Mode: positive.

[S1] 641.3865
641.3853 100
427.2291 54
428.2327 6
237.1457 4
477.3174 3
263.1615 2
Tentative composition C33H54N4NaO7+. Another ion of the same compound would help confirm this. Observed at 350 s.
Peak formulas, by exact mass: m/z 641.3853 C33H54N4NaO7+ precursor; m/z 427.2291 C21H32N4NaO4+; m/z 263.1615 C14H24NaO3+; m/z 237.1457 C12H22NaO3+

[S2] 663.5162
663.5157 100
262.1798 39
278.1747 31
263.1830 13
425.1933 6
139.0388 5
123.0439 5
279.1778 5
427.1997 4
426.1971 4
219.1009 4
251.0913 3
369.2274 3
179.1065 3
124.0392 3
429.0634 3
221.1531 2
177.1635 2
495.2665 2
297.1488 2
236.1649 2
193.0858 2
Low-mass fragments fit 139.0388 C7H7O3+, 124.0392 C6H6NO2+, 123.0439 C7H7O2+. Observed at 350 s.

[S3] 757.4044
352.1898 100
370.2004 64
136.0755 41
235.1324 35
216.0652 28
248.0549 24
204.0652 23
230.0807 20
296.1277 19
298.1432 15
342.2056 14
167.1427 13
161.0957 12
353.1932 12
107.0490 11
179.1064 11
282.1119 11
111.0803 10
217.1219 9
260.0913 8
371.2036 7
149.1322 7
Low-mass fragments fit 167.1427 C11H19O+, 149.1322 C11H17+, 136.0755 C8H10NO+, 111.0803 C7H11O+, 107.0490 C7H7O+. Candidate ion formulas, none certain: C44H57N2O9+ (score 0.16, explains 96%). Observed at 351 s.

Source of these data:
Organism listed for the study: Alternaria
MS platform: Q Exactive
Study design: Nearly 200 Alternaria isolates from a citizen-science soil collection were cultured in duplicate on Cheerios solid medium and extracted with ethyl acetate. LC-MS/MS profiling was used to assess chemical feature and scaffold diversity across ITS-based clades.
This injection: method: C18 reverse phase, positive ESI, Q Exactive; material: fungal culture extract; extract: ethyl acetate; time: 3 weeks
Dataset: Chemical and Genetic Fungal Diversity
Repository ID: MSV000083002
